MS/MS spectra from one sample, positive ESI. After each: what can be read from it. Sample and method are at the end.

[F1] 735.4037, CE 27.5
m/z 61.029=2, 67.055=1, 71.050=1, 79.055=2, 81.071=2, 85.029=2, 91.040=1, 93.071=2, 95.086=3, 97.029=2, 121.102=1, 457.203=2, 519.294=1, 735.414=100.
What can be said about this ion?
Low-mass fragments fit 121.102 C9H13+, 97.029 C5H5O2+, 95.086 C7H11+, 93.071 C7H9+, 85.029 C4H5O2+, 79.055 C6H7+. No confident formula. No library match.

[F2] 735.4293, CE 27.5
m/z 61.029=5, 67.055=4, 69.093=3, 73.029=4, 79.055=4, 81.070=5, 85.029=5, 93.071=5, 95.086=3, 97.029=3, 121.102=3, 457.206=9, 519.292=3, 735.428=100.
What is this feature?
Low-mass fragments fit 121.102 C9H13+, 95.086 C7H11+, 81.070 C6H9+. No confident formula. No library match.

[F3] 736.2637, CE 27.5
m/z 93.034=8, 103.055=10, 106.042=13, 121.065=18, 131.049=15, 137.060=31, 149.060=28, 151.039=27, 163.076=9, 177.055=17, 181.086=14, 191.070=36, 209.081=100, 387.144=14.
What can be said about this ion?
Low-mass fragments fit 121.065 C8H9O+, 103.055 C8H7+, 93.034 C6H5O+. Tentative formulas, best first: C31H46NO19+ 0.31. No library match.

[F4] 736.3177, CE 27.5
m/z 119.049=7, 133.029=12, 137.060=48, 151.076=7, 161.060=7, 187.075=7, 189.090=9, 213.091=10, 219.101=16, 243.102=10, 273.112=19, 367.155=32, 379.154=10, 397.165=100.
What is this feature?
Tentative formulas, best first: C36H50NO15+ 0.64. The first would be C36H46O15 as [M+NH4]+. If C36H50NO15+: main product ions: 397.165 C23H25O6+, 379.154 C23H23O5+, 367.155 C22H23O5+, 273.112 C16H17O4+, 243.102 C15H15O3+, 219.101 C13H15O3+, 213.091 C14H13O2+, 189.090 C12H13O2+, 187.075 C12H11O2+, 161.060 C10H9O2+, 151.076 C9H11O2+, 137.060 C8H9O2+, 133.029 C8H5O2+, 119.049 C8H7O+. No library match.

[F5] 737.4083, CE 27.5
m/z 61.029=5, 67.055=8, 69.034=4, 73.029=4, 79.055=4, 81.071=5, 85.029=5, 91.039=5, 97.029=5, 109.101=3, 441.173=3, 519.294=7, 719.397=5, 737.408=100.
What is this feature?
Low-mass fragments fit 109.101 C8H13+, 97.029 C5H5O2+, 91.039 C3H7O3+. No confident formula. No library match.

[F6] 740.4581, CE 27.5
m/z 67.055=44 <C5H7+>, 79.055=33 <C6H7+>, 81.071=37 <C6H9+>, 93.070=50 <C7H9+>, 95.086=50 <C7H11+>, 107.086=30 <C8H11+>, 121.101=18 <C9H13+>, 135.117=46 <C10H15+>, 145.101=24 <C11H13+>, 163.112=58 <C11H15O+>, 227.128=75 <C12H19O4+>, 283.154=100 <C15H23O5+>, 335.258=89 <C21H35O3+>, 543.368=91 <C33H51O6+ (loss of C6H15NO6)>.
Which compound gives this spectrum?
Best ion formula, uncertain: C39H66NO12+. Estimated probability 0.64.

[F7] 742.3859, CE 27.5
m/z 55.055=11 <C4H7+>, 67.055=16 <C5H7+>, 79.055=14 <C6H7+>, 81.071=29 <C6H9+>, 93.070=10 <C7H9+>, 97.102=14 <C7H13+>, 107.086=10 <C8H11+>, 123.081=12 <C8H11O+>, 125.096=16 <C8H13O+>, 163.112=10 <C11H15O+>, 273.185=13 <C18H25O2+>, 291.196=26 <C18H27O3+>, 365.232=40 <C21H33O5+>, 383.243=100 <C21H35O6+>.
Which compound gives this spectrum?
Likely formula C33H56O17 ([M+NH4]+, ion C33H60NO17+). Estimated probability 0.83.

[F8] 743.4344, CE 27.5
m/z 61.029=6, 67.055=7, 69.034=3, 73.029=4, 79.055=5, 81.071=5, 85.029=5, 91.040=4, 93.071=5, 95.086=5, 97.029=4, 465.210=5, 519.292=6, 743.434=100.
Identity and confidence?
Low-mass fragments fit 97.029 C5H5O2+, 95.086 C7H11+, 93.071 C7H9+. No confident formula. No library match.

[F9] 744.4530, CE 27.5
m/z 67.055=45 <C5H7+>, 79.055=41 <C6H7+>, 81.071=40 <C6H9+>, 91.055=21 <C7H7+>, 93.070=54 <C7H9+>, 95.086=33 <C7H11+>, 107.086=27 <C8H11+>, 121.101=55 <C9H13+>, 131.086=22 <C10H11+>, 149.096=19 <C10H13O+>, 261.221=18 <C18H29O+>, 287.149=67 <C14H23O6+>, 335.258=100 <C21H35O3+>, 547.363=33 <C32H51O7+ (loss of C6H15NO6)>.
Identity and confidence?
Likely formula C38H62O13 ([M+NH4]+, ion C38H66NO13+). Estimated probability 0.81.

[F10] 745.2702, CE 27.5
m/z 103.055=14 <C8H7+>, 131.049=19 <C9H7O+>, 137.060=45 <C8H9O2+>, 148.052=9, 151.039=100 <C8H7O3+>, 163.075=19 <C10H11O2+>, 167.070=10 <C9H11O3+>, 175.075=7 <C11H11O2+>, 181.050=18 <C9H9O4+>, 191.070=90 <C11H11O3+>, 263.092=18 <C14H15O5+>, 355.118=8 <C20H19O6+>, 369.134=6 <C21H21O6+>, 387.144=46 <C21H23O7+>.
What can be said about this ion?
Best ion formula, uncertain: C37H45O16+. Class: Lignan glycosides. Estimated probability 0.61.

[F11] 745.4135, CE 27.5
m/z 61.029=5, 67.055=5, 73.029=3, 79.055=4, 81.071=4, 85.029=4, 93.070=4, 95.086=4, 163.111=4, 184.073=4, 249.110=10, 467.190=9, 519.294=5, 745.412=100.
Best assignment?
Low-mass fragments fit 163.111 C11H15O+, 95.086 C7H11+, 93.070 C7H9+, 85.029 C4H5O2+. No confident formula. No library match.

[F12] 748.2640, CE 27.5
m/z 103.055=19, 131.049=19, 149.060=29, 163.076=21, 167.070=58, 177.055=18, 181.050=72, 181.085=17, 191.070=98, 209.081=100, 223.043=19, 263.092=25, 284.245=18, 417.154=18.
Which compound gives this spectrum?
Low-mass fragments fit 103.055 C8H7+. No confident formula. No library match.

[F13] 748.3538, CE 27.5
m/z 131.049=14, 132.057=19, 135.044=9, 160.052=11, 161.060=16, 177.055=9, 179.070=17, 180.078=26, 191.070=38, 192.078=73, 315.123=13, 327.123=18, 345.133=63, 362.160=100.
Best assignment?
Tentative formulas, best first: C38H54NO14+ 0.56. If C38H54NO14+: main product ions: 362.160 C19H24NO6+, 345.133 C19H21O6+, 327.123 C19H19O5+, 315.123 C18H19O5+, 191.070 C11H11O3+, 179.070 C10H11O3+, 177.055 C10H9O3+, 161.060 C10H9O2+, 135.044 C8H7O2+, 131.049 C9H7O+. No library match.

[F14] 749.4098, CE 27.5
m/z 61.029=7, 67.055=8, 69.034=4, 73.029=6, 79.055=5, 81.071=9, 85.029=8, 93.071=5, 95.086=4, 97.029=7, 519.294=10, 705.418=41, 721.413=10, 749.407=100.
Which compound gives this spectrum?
Low-mass fragments fit 97.029 C5H5O2+, 95.086 C7H11+, 93.071 C7H9+, 85.029 C4H5O2+, 79.055 C6H7+. Tentative formulas, best first: C38H62NaO13+ 0.15. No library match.

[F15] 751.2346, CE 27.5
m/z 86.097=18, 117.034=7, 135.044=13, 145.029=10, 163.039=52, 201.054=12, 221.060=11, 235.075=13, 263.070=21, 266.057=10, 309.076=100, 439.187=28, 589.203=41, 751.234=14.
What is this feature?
Tentative formulas, best first: C37H39N2O15+ 0.14. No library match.

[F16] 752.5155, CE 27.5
m/z 57.071=66 <C4H9+ from *C(C)(C)C>, 87.045=27 <C4H7O2+>, 89.060=100 <C4H9O2+ from *CCOCCO>, 121.065=21 <C8H9O+>, 131.070=10 <C6H11O3+>, 133.086=65 <C6H13O3+ from *CCOCCOCCO>, 147.080=12 <C10H11O+>, 175.097=9 <C8H15O4+>, 177.112=28 <C8H17O4+ from *CCOCCOCCOCCO>, 233.190=21 <C16H25O+ from *CCOc1ccc(C(C)(C)CC(C)(C)C)cc1>, 277.216=28 <C18H29O2+ from *CCOCCOc1ccc(C(C)(C)CC(C)(C)C)cc1>, 321.242=9 <C20H33O3+ from *CCOCCOCCOc1ccc(C(C)(C)CC(C)(C)C)cc1>, 735.488=10 <C38H71O13+ (loss of NH3)>, 752.516=15 <C38H74NO13+ precursor>.
Best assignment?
[M+NH4]+ of C38H70O13, probably CC(C)(C)CC(C)(C)c1ccc(OCCOCCOCCOCCOCCOCCOCCOCCOCCOCCOCCOCCO)cc1. Class: Benzene and substituted derivatives. Estimated probability 0.73.
Structure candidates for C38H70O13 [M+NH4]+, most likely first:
  CC(C)(C)CC(C)(C)c1ccc(OCCOCCOCCOCCOCCOCCOCCOCCOCCOCCOCCOCCO)cc1, p=0.73
  CCCCCCCCc1ccc(OCCOCCOCCOCCOCCOCCOCCOCCOCCOCCOCCOCCO)cc1, p=0.04
  other, p=0.23

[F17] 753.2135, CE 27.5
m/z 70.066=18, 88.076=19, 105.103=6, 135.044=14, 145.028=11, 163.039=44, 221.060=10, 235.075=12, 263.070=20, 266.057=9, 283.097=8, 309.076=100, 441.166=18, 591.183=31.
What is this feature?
Tentative formulas, best first: C36H37N2O16+ 0.63. The first would be C36H36N2O16 as [M+H]+. If C36H37N2O16+: peaks explained: 591.183 C27H31N2O13+, 441.166 C23H25N2O7+, 309.076 C18H13O5+, 283.097 C17H15O4+, 263.070 C17H11O3+, 235.075 C16H11O2+, 221.060 C15H9O2+, 163.039 C9H7O3+, 145.028 C9H5O2+, 135.044 C8H7O2+, 105.103 C4H13N2O+, 88.076 C4H10NO+, 70.066 C4H8N+. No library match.

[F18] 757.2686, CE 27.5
m/z 184.073=4, 445.187=3, 483.166=4 <C26H27O9+>, 485.184=5 <C17H34NaO14+>, 495.166=11 <C27H27O9+>, 496.177=5, 497.182=10 <C27H29O9+>, 555.186=13, 643.236=6 <C31H40NaO13+ (loss of C5H6O3)>, 660.244=9, 675.266=100 <C34H43O14+ (loss of C2H3NaO2)>, 676.271=9, 697.248=40 <C34H42NaO14+ (loss of C2H4O2)>, 698.250=4.
What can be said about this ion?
Best ion formula, uncertain: C36H46NaO16+. Estimated probability 0.51.

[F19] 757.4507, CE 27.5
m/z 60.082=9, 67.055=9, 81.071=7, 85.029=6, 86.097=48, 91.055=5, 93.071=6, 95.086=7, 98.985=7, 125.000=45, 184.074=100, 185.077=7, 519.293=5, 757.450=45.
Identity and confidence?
Low-mass fragments fit 95.086 C7H11+, 85.029 C4H5O2+. No confident formula. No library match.

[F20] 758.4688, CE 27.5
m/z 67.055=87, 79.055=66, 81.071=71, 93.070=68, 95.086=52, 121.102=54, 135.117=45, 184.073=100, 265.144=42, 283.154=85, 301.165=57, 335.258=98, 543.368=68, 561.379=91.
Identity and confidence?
Low-mass fragments fit 135.117 C10H15+, 121.102 C9H13+, 95.086 C7H11+, 93.070 C7H9+. No confident formula. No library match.

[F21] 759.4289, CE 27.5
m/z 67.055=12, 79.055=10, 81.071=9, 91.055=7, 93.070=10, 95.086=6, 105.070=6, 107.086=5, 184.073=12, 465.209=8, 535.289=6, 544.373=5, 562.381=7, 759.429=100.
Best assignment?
Low-mass fragments fit 107.086 C8H11+, 105.070 C8H9+, 95.086 C7H11+, 93.070 C7H9+, 91.055 C7H7+. Possible markers: 91.055 (benzyl or tropylium). No confident formula. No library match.

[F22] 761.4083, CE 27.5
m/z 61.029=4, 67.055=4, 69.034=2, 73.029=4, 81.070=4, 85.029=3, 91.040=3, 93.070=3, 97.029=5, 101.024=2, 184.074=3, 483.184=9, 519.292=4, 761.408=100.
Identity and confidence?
Low-mass fragments fit 97.029 C5H5O2+, 93.070 C7H9+, 85.029 C4H5O2+, 81.070 C6H9+. No confident formula. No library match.

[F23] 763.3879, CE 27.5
m/z 393.188=100 <C19H30NaO7+>, 394.191=4.
Which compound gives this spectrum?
Best ion formula, uncertain: C38H60NaO14+. Estimated probability 0.77.

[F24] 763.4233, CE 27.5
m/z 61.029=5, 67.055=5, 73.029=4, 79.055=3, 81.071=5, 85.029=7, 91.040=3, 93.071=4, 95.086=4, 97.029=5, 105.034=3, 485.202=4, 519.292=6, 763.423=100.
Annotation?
Low-mass fragments fit 97.029 C5H5O2+, 95.086 C7H11+, 93.071 C7H9+, 91.040 C3H7O3+. No confident formula. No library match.

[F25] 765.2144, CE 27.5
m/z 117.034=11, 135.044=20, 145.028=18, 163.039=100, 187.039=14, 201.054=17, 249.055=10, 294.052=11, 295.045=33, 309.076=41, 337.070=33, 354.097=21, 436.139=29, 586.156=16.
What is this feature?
No confident formula. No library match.

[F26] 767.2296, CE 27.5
m/z 84.081=12 <C5H10N+>, 117.034=13 <C8H5O+>, 119.118=13 <C5H15N2O+>, 135.044=23 <C8H7O2+>, 137.060=20 <C8H9O2+>, 145.029=19 <C9H5O2+>, 163.039=100 <C9H7O3+>, 249.055=15 <C16H9O3+>, 277.050=15 <C17H9O4+>, 295.045=31 <C13H11O8+>, 309.076=41 <C18H13O5+>, 337.071=33 <C19H13O6+>, 455.182=29 <C24H27N2O7+>, 605.198=40 <C28H33N2O13+ (loss of C9H6O3)>.
Annotation?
Likely formula C37H38N2O16 ([M+H]+, ion C37H39N2O16+). Estimated probability 0.77.

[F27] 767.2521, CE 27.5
m/z 70.049=1, 164.071=3, 185.042=1 <C6H10NaO5+>, 201.052=1 <C10H10NaO3+>, 337.090=2 <C14H18NaO8+>, 409.127=1 <C21H22NaO7+>, 419.132=3 <C19H24NaO9+>, 543.184=2 <C26H32NaO11+>, 553.169=2 <C27H30NaO11+>, 557.163=3 <C26H30NaO12+>, 571.179=4 <C27H32NaO12+ (loss of C10H12O4)>, 572.186=11 <C27H33NaO12+•>, 573.195=4 <C27H34NaO12+ (loss of C10H10O4)>, 767.252=100 <C37H44NaO16+ precursor>.
Annotation?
Best ion formula, uncertain: C37H44NaO16+. Estimated probability 0.83.

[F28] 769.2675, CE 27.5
m/z 175.036=1 <C8H8NaO3+>, 185.043=1 <C6H10NaO5+>, 337.091=1 <C16H17O8+>, 395.111=1 <C20H20NaO7+>, 406.370=1, 410.134=2 <C21H23NaO7+•>, 419.132=2 <C19H24NaO9+>, 543.188=1 <C28H31O11+>, 553.167=2 <C27H30NaO11+>, 557.167=2 <C28H29O12+>, 571.180=3 <C27H32NaO12+ (loss of C10H14O4)>, 572.187=2 <C27H33NaO12+•>, 607.215=1 <C31H36NaO11+ (loss of C6H10O5)>, 769.267=100 <C37H46NaO16+ precursor>.
What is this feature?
[M+Na]+ of C37H46O16; a weak lead is COc1cc(C2OC(c3cc(OC)c(OC(CO)C(O)c4ccc(OC5OC(CO)C(O)C(O)C5O)c(OC)c4)c(OC)c3)C3COCC23)ccc1O or something close to it. Class: Lignan glycosides. Estimated probability 0.51.

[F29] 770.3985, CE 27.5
m/z 70.066=19 <C4H8N+>, 83.061=6 <C4H7N2+>, 95.061=4 <C5H7N2+>, 110.072=100 <C5H8N3+>, 120.081=19 <C8H10N+>, 164.119=7 <C9H14N3+>, 209.104=7 <C9H13N4O2+>, 209.139=8, 212.118=7 <C13H14N3+>, 306.156=10, 405.224=4, 623.331=13 <C31H43N8O6+ (loss of C9H9NO)>, 742.401=8, 770.397=34 <C40H52N9O7+ precursor>.
Annotation?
Best ion formula, uncertain: C40H52N9O7+. Estimated probability 0.83.

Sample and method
Species named by the depositors: Sagittaria trifolia
Instrument: Q Exactive
Data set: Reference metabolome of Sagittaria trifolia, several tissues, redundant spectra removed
